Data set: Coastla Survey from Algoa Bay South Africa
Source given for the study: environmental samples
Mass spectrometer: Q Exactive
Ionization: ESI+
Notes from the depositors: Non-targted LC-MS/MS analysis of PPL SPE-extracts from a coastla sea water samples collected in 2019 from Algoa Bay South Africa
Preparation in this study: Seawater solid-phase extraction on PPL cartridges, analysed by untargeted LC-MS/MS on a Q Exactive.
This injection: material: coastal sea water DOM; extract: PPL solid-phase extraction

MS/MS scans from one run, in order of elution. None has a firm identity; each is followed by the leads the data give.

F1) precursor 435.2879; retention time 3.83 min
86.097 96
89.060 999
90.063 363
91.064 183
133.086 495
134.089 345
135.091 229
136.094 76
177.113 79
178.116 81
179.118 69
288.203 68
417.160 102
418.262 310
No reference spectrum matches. Formula: undetermined. Neutral losses: NH3 to 418.262. Small ions: 133.086 C6H13O3+, 89.060 C4H9O2+, 86.097 C5H12N+. Often a marker: 133.086 (polyethylene glycol unit), 89.060 (polyethylene glycol unit); isomers are possible.

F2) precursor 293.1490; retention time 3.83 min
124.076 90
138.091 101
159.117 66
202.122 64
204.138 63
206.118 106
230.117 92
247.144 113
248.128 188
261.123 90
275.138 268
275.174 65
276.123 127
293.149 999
Likely formula C15H20N2O4 ([M+H]+, ion C15H21N2O4+). Confidence 0.73.
Fragment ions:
  124.076 C7H10NO+ (C8H11NO3 lost)
  138.091 C8H12NO+ (C7H9NO3 lost)
  159.117 C12H15+ (C3H6N2O4 lost)
  202.122 C13H16NO+ (C2H5NO3 lost)
  204.138 C13H18NO+ (C2H3NO3 lost)
  206.118 C12H16NO2+ (C3H5NO2 lost)
  230.117 C14H16NO2+ (CH5NO2 lost)
  247.144 C14H19N2O2+ (CH2O2 lost)
  248.128 C14H18NO3+ (CH3NO lost)
  261.123 C14H17N2O3+ (CH4O lost)
  276.123 C15H18NO4+ (NH3 lost)
  293.149 C15H21N2O4+ (precursor)
Chance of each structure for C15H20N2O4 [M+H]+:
  Bripiodionen, CC(C)C1OC(=C2C(=O)C(CC(N)=O)N=C2O)C=CC1C: 0.17
  Epiderstatin, CC1CC(C)C(O)=NC1=CC(=O)CC1CC(=O)N=C(O)C1: 0.09
  other: 0.74

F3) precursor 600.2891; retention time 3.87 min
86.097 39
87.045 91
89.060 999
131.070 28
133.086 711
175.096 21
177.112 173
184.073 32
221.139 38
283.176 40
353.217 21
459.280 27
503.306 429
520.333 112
[M+NH4]+ of C22H46O15S; best candidate, uncertain: O=S(=O)(O)OCCOCCOCCOCCOCCOCCOCCOCCOCCOCCOCCO. Confidence 0.67.
Fragment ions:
  87.045 C4H7O2+
  89.060 C4H9O2+
  133.086 C6H13O3+
  177.112 C8H17O4+
  503.306 C22H47O12+ (H3NO3S lost)
Chance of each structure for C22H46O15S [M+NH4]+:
  O=S(=O)(O)OCCOCCOCCOCCOCCOCCOCCOCCOCCOCCOCCO: 0.67
  other: 0.33

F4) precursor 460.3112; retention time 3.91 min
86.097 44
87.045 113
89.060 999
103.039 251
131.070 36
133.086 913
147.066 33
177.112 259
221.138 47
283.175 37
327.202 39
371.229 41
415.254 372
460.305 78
[M+NH4]+ of C20H42O10; best candidate, uncertain: PEG-10EO, CCOCCOCCOCCOCCOCCOCCOCCOCCOCCO. Likely class: Organooxygen compounds. Confidence 0.53.
Fragment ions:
  87.045 C4H7O2+
  89.060 C4H9O2+
  103.039 C4H7O3+
  133.086 C6H13O3+
  177.112 C8H17O4+
  221.138 C10H21O5+
  371.229 C16H35O9+ (C4H11NO lost)
  415.254 C18H39O10+ (C2H7N lost)
Chance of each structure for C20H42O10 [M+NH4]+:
  PEG-10EO, CCOCCOCCOCCOCCOCCOCCOCCOCCOCCO: 0.53
  other: 0.47

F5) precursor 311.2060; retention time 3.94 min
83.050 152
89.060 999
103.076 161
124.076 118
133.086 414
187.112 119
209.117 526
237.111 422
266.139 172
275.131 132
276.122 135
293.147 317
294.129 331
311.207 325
Likely formula C14H30O7 ([M+H]+, ion C14H31O7+). A better scan would help confirm this. Confidence 0.92.
Fragment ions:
  83.050 C5H7O+
  89.060 C4H9O2+
  103.076 C5H11O2+
  133.086 C6H13O3+ (C8H18O4 lost)
  209.117 C12H17O3+ (C2H14O4 lost)
  311.207 C14H31O7+ (precursor)

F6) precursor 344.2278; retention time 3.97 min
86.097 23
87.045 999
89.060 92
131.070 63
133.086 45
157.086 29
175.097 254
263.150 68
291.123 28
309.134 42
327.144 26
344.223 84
[M+NH4]+ of C14H30O8; best candidate, uncertain: heptaethylene glycol, OCCOCCOCCOCCOCCOCCOCCO. Confidence 0.56.
Fragment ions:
  87.045 C4H7O2+
  89.060 C4H9O2+
  131.070 C6H11O3+
  133.086 C6H13O3+
  175.097 C8H15O4+ (C6H19NO4 lost)
  263.150 C12H23O6+ (C2H11NO2 lost)
Chance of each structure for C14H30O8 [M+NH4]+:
  heptaethylene glycol, OCCOCCOCCOCCOCCOCCOCCO: 0.56
  other: 0.44

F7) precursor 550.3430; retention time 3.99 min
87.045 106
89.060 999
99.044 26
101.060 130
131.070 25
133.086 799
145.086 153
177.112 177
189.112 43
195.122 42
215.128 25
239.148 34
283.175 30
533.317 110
[M+NH4]+ of C23H48O13; a weak lead is OCCOCCOCCOCC(COCCOCCO)(COCCOCCO)COCCOCCO or something close to it. Confidence 0.52.
Fragment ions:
  87.045 C4H7O2+
  89.060 C4H9O2+
  101.060 C5H9O2+
  133.086 C6H13O3+
  145.086 C7H13O3+
  177.112 C8H17O4+
  189.112 C9H17O4+
  195.122 C8H19O5+
  533.317 C23H49O13+ (NH3 lost)

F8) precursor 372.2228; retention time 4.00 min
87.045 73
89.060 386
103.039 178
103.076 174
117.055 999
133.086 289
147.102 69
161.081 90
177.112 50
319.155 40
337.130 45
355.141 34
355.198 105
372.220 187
[M+NH4]+ of C15H30O9, probably COC(=O)COCCOCCOCCOCCOCCOCCO. Likely class: Carboxylic acids and derivatives. Confidence 0.72.
Fragment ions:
  87.045 C4H7O2+
  89.060 C4H9O2+ (piece *CCOCCO)
  103.039 C4H7O3+
  103.076 C5H11O2+
  117.055 C5H9O3+
  133.086 C6H13O3+ (piece *CCOCCOCCO)
  147.102 C7H15O3+
  161.081 C7H13O4+
  177.112 C8H17O4+ (piece *CCOCCOCCOCCO)
  372.220 C15H34NO9+ (precursor)
Chance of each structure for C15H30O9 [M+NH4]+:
  COC(=O)COCCOCCOCCOCCOCCOCCO: 0.72
  O=C(O)CCOCCOCCOCCOCCOCCOCCO: 0.05
  other: 0.23

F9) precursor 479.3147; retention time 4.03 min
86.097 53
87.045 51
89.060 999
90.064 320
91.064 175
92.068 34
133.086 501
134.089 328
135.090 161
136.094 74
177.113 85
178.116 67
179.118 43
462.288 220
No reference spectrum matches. Formula: undetermined. Small ions: 133.086 C6H13O3+, 89.060 C4H9O2+, 87.045 C4H7O2+, 86.097 C5H12N+. Often a marker: 133.086 (polyethylene glycol unit), 89.060 (polyethylene glycol unit); isomers are possible.

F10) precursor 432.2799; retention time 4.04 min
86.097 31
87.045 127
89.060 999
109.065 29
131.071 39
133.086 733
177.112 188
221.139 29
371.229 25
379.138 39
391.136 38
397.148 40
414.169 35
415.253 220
[M+NH4]+ of C18H38O10, probably Nonaethylene glycol, OCCOCCOCCOCCOCCOCCOCCOCCOCCO. Likely class: Organooxygen compounds. Confidence 0.86.
Fragment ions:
  87.045 C4H7O2+
  89.060 C4H9O2+ (piece *CCOCCO)
  133.086 C6H13O3+ (piece *CCOCCOCCO)
  177.112 C8H17O4+ (piece *CCOCCOCCOCCO)
Chance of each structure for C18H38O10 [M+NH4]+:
  Nonaethylene glycol, OCCOCCOCCOCCOCCOCCOCCOCCOCCO: 0.86
  other: 0.14

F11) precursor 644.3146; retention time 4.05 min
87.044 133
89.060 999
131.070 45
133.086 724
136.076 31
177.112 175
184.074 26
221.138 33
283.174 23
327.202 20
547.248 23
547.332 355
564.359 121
[M+NH4]+ of C24H50O16S; best candidate, uncertain: O=S(=O)(O)OCCOCCOCCOCCOCCOCCOCCOCCOCCOCCOCCOCCO. Confidence 0.64.
Fragment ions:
  87.044 C4H7O2+
  89.060 C4H9O2+
  131.070 C6H11O3+
  133.086 C6H13O3+
  177.112 C8H17O4+
  547.332 C24H51O13+ (H3NO3S lost)
Chance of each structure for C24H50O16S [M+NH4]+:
  O=S(=O)(O)OCCOCCOCCOCCOCCOCCOCCOCCOCCOCCOCCOCCO: 0.64
  other: 0.36

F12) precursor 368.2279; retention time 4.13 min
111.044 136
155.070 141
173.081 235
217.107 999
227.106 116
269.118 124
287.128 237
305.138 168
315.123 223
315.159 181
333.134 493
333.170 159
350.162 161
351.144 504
Tentative composition C16H34NO8+. Much of the strong signal is not assigned to this ion.

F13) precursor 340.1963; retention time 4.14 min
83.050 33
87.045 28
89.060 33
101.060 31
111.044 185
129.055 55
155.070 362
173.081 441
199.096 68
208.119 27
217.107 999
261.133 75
Likely formula C14H26O8 ([M+NH4]+, ion C14H30NO8+). Much of the strong signal is not assigned to this ion.

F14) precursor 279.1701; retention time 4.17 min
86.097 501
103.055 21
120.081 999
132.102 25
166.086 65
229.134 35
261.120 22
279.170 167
[M+H]+ of C15H22N2O3; a weak lead is H-Phe-Leu-OH, CC(C)CC(NC(=O)C(N)Cc1ccccc1)C(=O)O or something close to it. Likely class: Carboxylic acids and derivatives. Confidence 0.54.
Fragment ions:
  86.097 C5H12N+ (C10H11NO3 lost)
  120.081 C8H10N+ (C7H13NO3 lost)
  166.086 C9H12NO2+ (C6H11NO lost)
  279.170 C15H23N2O3+ (precursor)

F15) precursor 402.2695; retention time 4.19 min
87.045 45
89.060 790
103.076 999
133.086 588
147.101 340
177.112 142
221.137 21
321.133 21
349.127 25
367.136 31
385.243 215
[M+NH4]+ of C17H36O9, probably COCCOCCOCCOCCOCCOCCOCCOCCO. Likely class: Organooxygen compounds. Confidence 0.77.
Fragment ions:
  87.045 C4H7O2+
  89.060 C4H9O2+
  103.076 C5H11O2+ (piece *CCOCCOC)
  133.086 C6H13O3+
  147.101 C7H15O3+ (piece *CCOCCOCCOC)
  177.112 C8H17O4+
  385.243 C17H37O9+ (NH3 lost)
Chance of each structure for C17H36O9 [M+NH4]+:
  COCCOCCOCCOCCOCCOCCOCCOCCO: 0.77
  other: 0.23

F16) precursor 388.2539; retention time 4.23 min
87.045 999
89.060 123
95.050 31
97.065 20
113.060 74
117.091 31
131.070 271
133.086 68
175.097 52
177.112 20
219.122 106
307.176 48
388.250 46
[M+NH4]+ of C16H34O9; best candidate, uncertain: Octaethylene glycol, OCCOCCOCCOCCOCCOCCOCCOCCO. Likely class: Organooxygen compounds. Confidence 0.66.
Fragment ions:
  87.045 C4H7O2+
  89.060 C4H9O2+
  113.060 C6H9O2+
  131.070 C6H11O3+
  133.086 C6H13O3+
  175.097 C8H15O4+
  307.176 C14H27O7+ (C2H11NO2 lost)
Chance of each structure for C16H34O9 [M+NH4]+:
  Octaethylene glycol, OCCOCCOCCOCCOCCOCCOCCOCCO: 0.66
  other: 0.34

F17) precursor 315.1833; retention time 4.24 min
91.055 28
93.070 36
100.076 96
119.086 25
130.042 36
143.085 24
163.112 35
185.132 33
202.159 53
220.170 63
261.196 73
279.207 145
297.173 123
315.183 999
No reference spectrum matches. Tentative formulas, best first: C16H28ClN2O2+, score 0.12. Neutral losses: H2O to 297.173, HCl to 279.207. Small ions: 163.112 C11H15O+, 143.085 C11H11+, 119.086 C9H11+, 100.076 C5H10NO+, 93.070 C7H9+, 91.055 C7H7+. Often a marker: 91.055 (benzyl or tropylium); isomers are possible.

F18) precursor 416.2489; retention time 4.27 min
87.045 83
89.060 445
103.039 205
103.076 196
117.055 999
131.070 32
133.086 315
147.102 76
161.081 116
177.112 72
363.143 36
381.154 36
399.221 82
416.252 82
[M+NH4]+ of C17H34O10; a weak lead is COC(=O)COCCOCCOCCOCCOCCOCCOCCO or something close to it. Confidence 0.51.
Fragment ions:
  87.045 C4H7O2+
  89.060 C4H9O2+
  103.039 C4H7O3+
  103.076 C5H11O2+
  117.055 C5H9O3+
  133.086 C6H13O3+
  147.102 C7H15O3+
  161.081 C7H13O4+
  177.112 C8H17O4+
  416.252 C17H38NO10+ (precursor)
Chance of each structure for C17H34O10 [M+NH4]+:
  COC(=O)COCCOCCOCCOCCOCCOCCOCCO: 0.34
  other: 0.66

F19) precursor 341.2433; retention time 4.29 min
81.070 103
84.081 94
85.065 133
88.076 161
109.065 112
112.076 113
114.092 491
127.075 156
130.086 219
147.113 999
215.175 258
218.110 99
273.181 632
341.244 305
Likely formula C18H32N2O4 ([M+H]+, ion C18H33N2O4+). Confidence 0.79.
Fragment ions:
  81.070 C6H9+
  84.081 C5H10N+
  85.065 C5H9O+
  88.076 C4H10NO+
  109.065 C7H9O+
  112.076 C6H10NO+
  114.092 C6H12NO+
  127.075 C7H11O2+
  130.086 C6H12NO2+
  147.113 C6H15N2O2+ (C12H18O2 lost)
  215.175 C11H23N2O2+ (C7H10O2 lost)
  273.181 C13H25N2O4+ (C5H8 lost)
  341.244 C18H33N2O4+ (precursor)

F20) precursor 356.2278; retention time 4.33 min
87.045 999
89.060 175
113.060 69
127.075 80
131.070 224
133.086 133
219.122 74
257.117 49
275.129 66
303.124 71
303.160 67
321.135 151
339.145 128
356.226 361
Likely formula C15H30O8 ([M+NH4]+, ion C15H34NO8+). Confidence 0.88.
Fragment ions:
  87.045 C4H7O2+
  89.060 C4H9O2+
  113.060 C6H9O2+
  127.075 C7H11O2+
  131.070 C6H11O3+
  133.086 C6H13O3+
  356.226 C15H34NO8+ (precursor)

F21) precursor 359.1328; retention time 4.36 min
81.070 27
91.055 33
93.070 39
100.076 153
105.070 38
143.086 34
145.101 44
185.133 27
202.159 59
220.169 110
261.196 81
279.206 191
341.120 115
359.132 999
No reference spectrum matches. Formula: undetermined. Small ions: 145.101 C11H13+, 143.086 C11H11+, 105.070 C8H9+, 100.076 C5H10NO+, 93.070 C7H9+, 91.055 C7H7+, 81.070 C6H9+. Often a marker: 91.055 (benzyl or tropylium); isomers are possible.

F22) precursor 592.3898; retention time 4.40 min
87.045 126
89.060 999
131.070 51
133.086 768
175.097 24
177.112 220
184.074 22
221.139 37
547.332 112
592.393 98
[M+NH4]+ of C26H54O13; a weak lead is OCCOCCOCCOCCOCCOCCCCOCCOCCOCCOCCOCCOCCO or something close to it. Likely class: Organooxygen compounds. Confidence 0.50.
Fragment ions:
  87.045 C4H7O2+
  89.060 C4H9O2+
  131.070 C6H11O3+
  133.086 C6H13O3+
  177.112 C8H17O4+
  547.332 C24H51O13+ (C2H7N lost)
  592.393 C26H58NO13+ (precursor)
Chance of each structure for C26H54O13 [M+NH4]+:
  CCOCCOCCOCCOCCOCCOCCOCCOCCOCCOCCOCCOCCO: 0.30
  OCCOCCOCCOCCOCCOCCCCOCCOCCOCCOCCOCCOCCO: 0.05
  other: 0.65

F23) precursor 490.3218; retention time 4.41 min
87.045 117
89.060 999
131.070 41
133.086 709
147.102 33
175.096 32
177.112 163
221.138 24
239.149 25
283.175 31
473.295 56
[M+NH4]+ of C21H44O11, probably COCCOCCOCCOCCOCCOCCOCCOCCOCCOCCO. Likely class: Organooxygen compounds. Confidence 0.73.
Fragment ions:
  87.045 C4H7O2+
  89.060 C4H9O2+
  131.070 C6H11O3+
  133.086 C6H13O3+
  177.112 C8H17O4+
Chance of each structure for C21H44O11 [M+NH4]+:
  COCCOCCOCCOCCOCCOCCOCCOCCOCCOCCO: 0.73
  other: 0.27

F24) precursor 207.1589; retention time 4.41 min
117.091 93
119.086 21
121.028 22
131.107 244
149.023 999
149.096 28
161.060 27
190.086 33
Likely formula C10H22O4 ([M+H]+, ion C10H23O4+). Much of the strong signal is not assigned to this ion.

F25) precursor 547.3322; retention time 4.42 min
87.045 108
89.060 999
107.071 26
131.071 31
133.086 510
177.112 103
[M+H]+ of C24H50O13, probably dodecaethylene glycol, OCCOCCOCCOCCOCCOCCOCCOCCOCCOCCOCCOCCO. Likely class: Organooxygen compounds. Confidence 0.84.
Fragment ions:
  87.045 C4H7O2+
  89.060 C4H9O2+ (piece *CCOCCO)
  133.086 C6H13O3+ (piece *CCOCCOCCO)
  177.112 C8H17O4+ (piece *CCOCCOCCOCCO)
Chance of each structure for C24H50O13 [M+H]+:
  dodecaethylene glycol, OCCOCCOCCOCCOCCOCCOCCOCCOCCOCCOCCOCCO: 0.84
  other: 0.16

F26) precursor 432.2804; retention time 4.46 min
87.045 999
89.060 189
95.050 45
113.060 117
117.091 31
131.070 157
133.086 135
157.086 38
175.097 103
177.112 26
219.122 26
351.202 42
[M+NH4]+ of C18H38O10, probably Nonaethylene glycol, OCCOCCOCCOCCOCCOCCOCCOCCOCCO. Likely class: Organooxygen compounds. Confidence 0.79.
Fragment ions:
  87.045 C4H7O2+
  89.060 C4H9O2+ (piece *CCOCCO)
  95.050 C6H7O+
  113.060 C6H9O2+
  131.070 C6H11O3+
  133.086 C6H13O3+ (piece *CCOCCOCCO)
  175.097 C8H15O4+
  351.202 C16H31O8+ (C2H11NO2 lost)
Chance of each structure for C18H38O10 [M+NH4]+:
  Nonaethylene glycol, OCCOCCOCCOCCOCCOCCOCCOCCOCCO: 0.79
  other: 0.21

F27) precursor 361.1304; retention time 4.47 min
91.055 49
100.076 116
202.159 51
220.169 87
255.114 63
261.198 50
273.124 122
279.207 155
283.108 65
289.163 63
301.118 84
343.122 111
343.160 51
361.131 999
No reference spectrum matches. Formula: undetermined. Neutral losses: H2O to 343.122. Small ions: 100.076 C5H10NO+, 91.055 C7H7+. Often a marker: 91.055 (benzyl or tropylium); isomers are possible.

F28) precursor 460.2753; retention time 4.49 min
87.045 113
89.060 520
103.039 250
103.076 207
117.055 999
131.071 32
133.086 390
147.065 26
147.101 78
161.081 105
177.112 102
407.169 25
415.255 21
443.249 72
[M+NH4]+ of C19H38O11, probably COC(=O)COCCOCCOCCOCCOCCOCCOCCOCCO. Likely class: Carboxylic acids and derivatives. Confidence 0.72.
Fragment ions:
  87.045 C4H7O2+
  89.060 C4H9O2+ (piece *CCOCCO)
  103.039 C4H7O3+
  103.076 C5H11O2+
  117.055 C5H9O3+
  133.086 C6H13O3+ (piece *CCOCCOCCO)
  147.101 C7H15O3+
  161.081 C7H13O4+
  177.112 C8H17O4+ (piece *CCOCCOCCOCCO)
  443.249 C19H39O11+ (NH3 lost)
Chance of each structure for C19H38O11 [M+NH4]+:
  COC(=O)COCCOCCOCCOCCOCCOCCOCCOCCO: 0.72
  O=C(O)CCOCCOCCOCCOCCOCCOCCOCCOCCO: 0.05
  other: 0.23

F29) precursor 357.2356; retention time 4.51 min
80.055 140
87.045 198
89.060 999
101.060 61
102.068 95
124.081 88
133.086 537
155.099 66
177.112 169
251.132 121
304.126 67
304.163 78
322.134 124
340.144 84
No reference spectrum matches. Formula: undetermined. Small ions: 133.086 C6H13O3+, 101.060 C5H9O2+, 89.060 C4H9O2+, 87.045 C4H7O2+. Often a marker: 133.086 (polyethylene glycol unit), 89.060 (polyethylene glycol unit); isomers are possible.
